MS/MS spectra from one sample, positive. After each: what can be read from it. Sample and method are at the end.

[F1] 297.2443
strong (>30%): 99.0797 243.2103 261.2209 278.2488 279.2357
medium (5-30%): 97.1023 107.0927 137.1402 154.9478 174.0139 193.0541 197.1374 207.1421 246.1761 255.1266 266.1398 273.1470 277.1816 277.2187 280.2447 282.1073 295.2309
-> Best ion formula, uncertain: C18H33O3+. Some main peaks are unassigned, so the spectrum may be mixed. Eluted at 488 s.

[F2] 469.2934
strong (>30%): 155.0105 [C3H8O5P+] 173.0208 [C3H10O6P+] 229.0478 [C6H14O7P+] 469.2911 [precursor]
medium (5-30%): 97.1005 [C7H13+] 98.9861 123.1177 [C9H15+] 149.1313 175.1485 [C13H19+] 193.1614 221.2332 297.2742 313.2755 [C19H37O3+] 395.2629 407.3290 425.3410 467.3159 467.3746
weak (<5%): 85.0997 119.0528 369.2507 374.1403
-> Likely the lipid LPG O-16:1 (C22H45O8P, [M+H]+). Eluted at 490 s.

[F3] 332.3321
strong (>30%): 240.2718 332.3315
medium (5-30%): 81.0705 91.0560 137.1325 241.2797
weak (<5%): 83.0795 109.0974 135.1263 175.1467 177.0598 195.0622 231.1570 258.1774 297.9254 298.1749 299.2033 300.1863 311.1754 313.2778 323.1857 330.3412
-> Best ion formula, uncertain: C23H42N+. Eluted at 491 s.

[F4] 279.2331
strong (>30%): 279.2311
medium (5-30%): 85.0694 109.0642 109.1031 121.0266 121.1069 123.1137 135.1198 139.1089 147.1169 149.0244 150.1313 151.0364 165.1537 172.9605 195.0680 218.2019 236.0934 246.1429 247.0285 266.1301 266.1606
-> Best ion formula, uncertain: C18H31O2+. Eluted at 491 s.

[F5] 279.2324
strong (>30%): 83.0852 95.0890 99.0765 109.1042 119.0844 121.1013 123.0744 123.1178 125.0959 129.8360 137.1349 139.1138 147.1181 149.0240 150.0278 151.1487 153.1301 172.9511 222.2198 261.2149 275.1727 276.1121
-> Small ions: 151.1487 C11H19+, 147.1181 C11H15+, 123.1178 C9H15+, 121.1013 C9H13+, 83.0852 C6H11+. No formula scored well. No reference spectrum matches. Eluted at 492 s.

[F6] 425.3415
strong (>30%): 119.0853 [C9H11+] 133.1005 [C10H13+] 147.1173 [C11H15+] 189.1634 [C14H21+] 203.1423 [C14H19O+] 407.3347 [C29H43O+ loss of H2O] 425.3419 [precursor]
medium (5-30%): 97.0651 [C6H9O+] 107.0875 135.1187 159.1175 [C12H15+] 161.1322 [C12H17+] 173.1307 175.1484 [C13H19+] 177.1283 [C12H17O+] 177.1651 [C13H21+] 187.1507 201.1671 203.1794 [C15H23+] 205.1591 [C14H21O+] 207.1743 [C14H23O+] 423.3542
-> C29H45O2+; most likely C29H44O2 as [M+H]+. No structure assigned. Eluted at 493 s.

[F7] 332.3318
strong (>30%): 332.3318 [precursor]
medium (5-30%): 81.0704 [C6H9+] 91.0541 [C7H7+] 137.1329 [C10H17+] 138.1387 177.0561 195.0655 240.2699 [C16H34N+ loss of C7H8]
weak (<5%): 89.0599 97.0999 99.0792 102.0938 137.0917 153.1733 178.0574 200.0363 239.2324 240.2229 305.0953 313.2668 315.7097 322.7342
-> [M]+ of C23H42N; a weak lead is Benzyl-dimethyl-tetradecylammonium, CCCCCCCCCCCCCC[N+](C)(C)Cc1ccccc1 or something close to it. Eluted at 493 s.
Chance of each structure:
- Benzyl-dimethyl-tetradecylammonium, CCCCCCCCCCCCCC[N+](C)(C)Cc1ccccc1 as [M]+ (57%)
- Piptamine(antibiotic), CCCCCCCCCCCCCCCN(C)Cc1ccccc1 as [M+H]+ (9%)
- N-benzylhexadecan-1-amine, CCCCCCCCCCCCCCCCNCc1ccccc1 as [M+H]+ (7%)
- benzyl-(2-ethyldodecyl)-dimethylazanium, CCCCCCCCCCC(CC)C[N+](C)(C)Cc1ccccc1 as [M]+ (3%)
- other (24%)

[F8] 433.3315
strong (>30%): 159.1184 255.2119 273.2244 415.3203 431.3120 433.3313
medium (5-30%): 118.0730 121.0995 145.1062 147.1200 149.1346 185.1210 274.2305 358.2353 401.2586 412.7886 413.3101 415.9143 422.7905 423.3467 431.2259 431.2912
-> The ion is C27H45O4+. Eluted at 494 s.

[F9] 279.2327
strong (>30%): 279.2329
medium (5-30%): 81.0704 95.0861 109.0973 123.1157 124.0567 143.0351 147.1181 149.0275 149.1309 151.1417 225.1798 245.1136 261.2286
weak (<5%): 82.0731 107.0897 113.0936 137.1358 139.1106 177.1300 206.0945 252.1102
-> The ion is C18H31O2+. Eluted at 494 s.

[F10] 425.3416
strong (>30%): 119.0853 [C9H11+] 133.1009 [C10H13+] 147.1180 [C11H15+] 173.1330 [C13H17+] 189.1655 [C14H21+] 203.1433 [C14H19O+] 231.1758 [C16H23O+] 407.3290 [C29H43O+ loss of H2O] 423.3568 425.3417 [precursor]
medium (5-30%): 131.0897 159.1185 [C12H15+] 161.1334 [C12H17+] 175.1491 [C13H19+] 177.1669 187.1501 [C14H19+] 201.1692 203.1773 207.1762 [C14H23O+] 219.1749 [C15H23O+] 271.2047 [C19H27O+] 423.3020
-> C29H45O2+; most likely C29H44O2 as [M+H]+. No structure assigned. Eluted at 494 s.

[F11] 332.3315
strong (>30%): 332.3326 [precursor]
medium (5-30%): 91.0532 [C7H7+] 137.1329 [C10H17+] 177.0575 195.0668 240.2692 [C16H34N+ loss of C7H8]
weak (<5%): 81.0713 [C6H9+] 149.0582 166.0907 173.9791 175.1473 [C13H19+] 196.0716 198.1306 205.1597 226.1508 241.1994 241.2727 260.1419 299.1938 301.2034 311.1656 330.2777
-> [M]+ of C23H42N; a weak lead is Benzyl-dimethyl-tetradecylammonium, CCCCCCCCCCCCCC[N+](C)(C)Cc1ccccc1 or something close to it. Eluted at 494 s.
Chance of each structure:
- Benzyl-dimethyl-tetradecylammonium, CCCCCCCCCCCCCC[N+](C)(C)Cc1ccccc1 as [M]+ (57%)
- Piptamine(antibiotic), CCCCCCCCCCCCCCCN(C)Cc1ccccc1 as [M+H]+ (9%)
- N-benzylhexadecan-1-amine, CCCCCCCCCCCCCCCCNCc1ccccc1 as [M+H]+ (6%)
- benzyl-(2-ethyldodecyl)-dimethylazanium, CCCCCCCCCCC(CC)C[N+](C)(C)Cc1ccccc1 as [M]+ (4%)
- benzyl-dimethyl-tetradecan-2-ylazanium, CCCCCCCCCCCCC(C)[N+](C)(C)Cc1ccccc1 as [M]+ (3%)
- other (21%)

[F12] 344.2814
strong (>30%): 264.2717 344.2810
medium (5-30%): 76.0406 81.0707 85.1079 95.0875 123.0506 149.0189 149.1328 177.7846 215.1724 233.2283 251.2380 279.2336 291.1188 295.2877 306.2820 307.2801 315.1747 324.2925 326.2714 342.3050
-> Best ion formula, uncertain: C19H38NO4+. Some main peaks are unassigned, so the spectrum may be mixed. Eluted at 495 s.

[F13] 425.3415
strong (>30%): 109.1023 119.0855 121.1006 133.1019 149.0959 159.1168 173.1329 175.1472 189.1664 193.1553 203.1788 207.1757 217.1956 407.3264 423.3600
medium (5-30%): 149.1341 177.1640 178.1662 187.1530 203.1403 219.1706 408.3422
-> Small ions: 173.1329 C13H17+, 149.1341 C11H17+, 133.1019 C10H13+, 119.0855 C9H11+, 109.1023 C8H13+. No formula scored well. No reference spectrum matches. Eluted at 495 s.

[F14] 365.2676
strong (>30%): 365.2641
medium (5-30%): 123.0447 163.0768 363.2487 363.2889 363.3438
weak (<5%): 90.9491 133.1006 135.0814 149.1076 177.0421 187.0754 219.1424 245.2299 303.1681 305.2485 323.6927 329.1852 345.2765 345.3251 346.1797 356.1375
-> Neutral losses: C2H4O2 to 305.2485. No formula scored well. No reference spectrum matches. Eluted at 495 s.

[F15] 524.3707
strong (>30%): 184.0737 [C5H15NO4P+] 524.3688 [precursor]
medium (5-30%): 185.0774 341.2989 342.3062 522.3609
weak (<5%): 207.0374 505.2561
-> Best ion formula, uncertain: C26H55NO7P+. Likely class: Glycerophospholipids. Eluted at 496 s.

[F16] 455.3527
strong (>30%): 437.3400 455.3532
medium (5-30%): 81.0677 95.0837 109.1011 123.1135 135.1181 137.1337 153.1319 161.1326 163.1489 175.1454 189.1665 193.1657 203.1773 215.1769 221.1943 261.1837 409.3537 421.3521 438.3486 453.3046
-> The ion is C30H47O3+. Eluted at 496 s.

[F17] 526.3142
strong (>30%): 341.3045 [C21H41O3+] 421.2731 [C21H42O6P+] 526.3124 [precursor]
medium (5-30%): 88.0401 [C3H6NO2+] 106.0496 [C3H8NO3+] 155.0103 [C3H8O5P+] 173.0215 [C3H10O6P+] 184.0749 260.0554 342.3109 354.3030 [C21H40NO3+] 508.3047 [C24H47NO8P+ loss of H2O] 523.3550 524.3652
weak (<5%): 509.2978
-> Likely the lipid LPS 18:0 (C24H48NO9P, [M+H]+). Eluted at 499 s.

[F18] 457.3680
strong (>30%): 457.3671 [precursor]
medium (5-30%): 119.0854 [C9H11+] 133.1024 [C10H13+] 135.1182 [C10H15+] 147.1175 [C11H15+] 149.1349 163.1488 [C12H19+] 175.1482 [C13H19+] 187.1484 [C14H19+] 189.1637 [C14H21+] 201.1644 [C15H21+] 203.1804 [C15H23+] 207.1386 [C13H19O2+] 219.1738 [C15H23O+] 221.1909 [C15H25O+] 421.3448 [C30H45O+ loss of 2 H2O] 437.3412 439.3601 [C30H47O2+ loss of H2O] 455.3536
weak (<5%): 109.1036 233.1875 438.3445
-> C30H49O3+; most likely C30H48O3 as [M+H]+. No structure assigned. Eluted at 500 s.

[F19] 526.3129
strong (>30%): 341.3067 [C21H41O3+] 526.3126 [precursor]
medium (5-30%): 88.0401 [C3H6NO2+] 106.0501 [C3H8NO3+] 173.0215 [C3H10O6P+] 184.0722 [C5H15NO4P+] 260.0514 342.3064 354.2976 421.2752 [C21H42O6P+] 508.2971 509.3017 523.3264 524.3828
weak (<5%): 98.9861 155.0109 [C3H8O5P+] 523.2810
-> A weak lead: LPS 18:0, C24H48NO9P, [M+H]+. Eluted at 500 s.

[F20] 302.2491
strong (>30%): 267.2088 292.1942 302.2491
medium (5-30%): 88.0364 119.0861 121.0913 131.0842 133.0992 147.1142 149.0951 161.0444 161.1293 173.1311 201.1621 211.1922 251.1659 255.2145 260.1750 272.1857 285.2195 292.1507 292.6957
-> Best ion formula, uncertain: C20H32NO+. Some main peaks are unassigned, so the spectrum may be mixed. Eluted at 500 s.

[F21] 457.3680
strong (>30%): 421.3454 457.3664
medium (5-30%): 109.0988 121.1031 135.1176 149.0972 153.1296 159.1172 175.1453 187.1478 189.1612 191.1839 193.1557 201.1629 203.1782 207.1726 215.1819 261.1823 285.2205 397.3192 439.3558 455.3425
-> The ion is C30H49O3+. Eluted at 502 s.

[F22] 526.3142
strong (>30%): 184.0740 [C5H15NO4P+] 524.3719
medium (5-30%): 104.1079 [C5H14NO+] 106.0498 [C3H8NO3+] 124.9994 [C2H6O4P+] 341.3080 [C21H41O3+] 342.3082 354.3040 421.2703 [C21H42O6P+] 526.3111 [precursor]
weak (<5%): 86.0988
-> Best ion formula, uncertain: C24H49NO9P+. Eluted at 502 s.

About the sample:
Species: Mus musculus
MS platform: maXis
Study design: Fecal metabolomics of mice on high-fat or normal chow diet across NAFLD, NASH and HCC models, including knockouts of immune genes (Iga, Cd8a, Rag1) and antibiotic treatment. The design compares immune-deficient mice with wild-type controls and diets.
Antibiotics: none
Treatment: normal chow diet
Time: 2-4 months
Material: feces
Extract: ethanol-water (9:1)
Genotype: Cd8a knockout
Strain: FVB
Health: FVB, CD8ko
Method: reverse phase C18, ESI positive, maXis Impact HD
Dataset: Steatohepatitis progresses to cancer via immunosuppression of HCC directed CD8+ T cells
